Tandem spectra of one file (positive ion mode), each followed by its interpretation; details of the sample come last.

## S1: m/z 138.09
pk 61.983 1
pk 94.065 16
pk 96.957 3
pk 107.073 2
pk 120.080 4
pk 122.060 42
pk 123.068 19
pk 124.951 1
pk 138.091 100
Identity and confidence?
Small ions: 122.060 C7H8NO+, 94.065 C6H8N+. Elutes at 17.3 min.

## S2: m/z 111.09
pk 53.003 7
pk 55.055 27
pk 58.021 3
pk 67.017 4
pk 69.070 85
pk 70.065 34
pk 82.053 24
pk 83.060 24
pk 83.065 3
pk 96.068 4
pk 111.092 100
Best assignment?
Small ions: 83.060 C4H7N2+, 70.065 C4H8N+, 69.070 C5H9+. Often a marker: 70.065 (proline immonium); isomers are possible. Elutes at 17.4 min.

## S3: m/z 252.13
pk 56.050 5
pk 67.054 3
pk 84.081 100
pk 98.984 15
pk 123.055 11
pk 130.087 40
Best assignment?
No annotation. Elutes at 17.3 min.

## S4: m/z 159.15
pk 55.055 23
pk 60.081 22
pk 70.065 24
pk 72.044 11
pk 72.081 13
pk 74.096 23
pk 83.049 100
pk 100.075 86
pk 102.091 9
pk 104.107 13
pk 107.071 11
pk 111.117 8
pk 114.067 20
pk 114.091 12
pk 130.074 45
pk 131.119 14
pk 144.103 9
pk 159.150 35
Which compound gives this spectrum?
Small ions: 114.091 C6H12NO+, 104.107 C5H14NO+, 100.075 C5H10NO+, 74.096 C4H12N+, 72.081 C4H10N+, 70.065 C4H8N+, 60.081 C3H10N+, 55.055 C4H7+. Often a marker: 70.065 (proline immonium); isomers are possible. Elutes at 17.3 min.

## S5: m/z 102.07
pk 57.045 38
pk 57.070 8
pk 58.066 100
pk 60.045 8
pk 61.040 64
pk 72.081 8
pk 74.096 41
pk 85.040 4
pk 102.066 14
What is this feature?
Unassigned. Elutes at 17.4 min.

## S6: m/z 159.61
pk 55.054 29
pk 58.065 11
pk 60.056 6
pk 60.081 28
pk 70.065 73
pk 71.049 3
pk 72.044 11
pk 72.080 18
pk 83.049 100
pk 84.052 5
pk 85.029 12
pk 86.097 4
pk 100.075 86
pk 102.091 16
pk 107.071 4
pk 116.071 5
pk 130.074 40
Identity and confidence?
Not annotated. Elutes at 17.3 min.

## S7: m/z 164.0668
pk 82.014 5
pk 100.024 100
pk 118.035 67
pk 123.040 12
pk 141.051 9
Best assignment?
Probably not a sample metabolite as such: magnesium adduct ion, MgC6H10N3O+. Confidence 0.56. Elutes at 17.4 min.

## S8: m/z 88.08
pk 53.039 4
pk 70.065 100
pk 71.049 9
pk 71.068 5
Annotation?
No confident match or formula. Elutes at 17.3 min.

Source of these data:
Organism or sample type: Homo sapiens
Acquired on: Q Exactive
Preparation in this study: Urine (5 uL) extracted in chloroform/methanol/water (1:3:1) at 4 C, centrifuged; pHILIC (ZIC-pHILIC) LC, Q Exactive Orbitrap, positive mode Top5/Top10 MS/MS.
Run details: clinical group: resistant hypertension patients; method: pHILIC, Q Exactive, positive mode MS/MS; smoking: Smoker; extract: chloroform/methanol/water (1:3:1); material: urine
Dataset: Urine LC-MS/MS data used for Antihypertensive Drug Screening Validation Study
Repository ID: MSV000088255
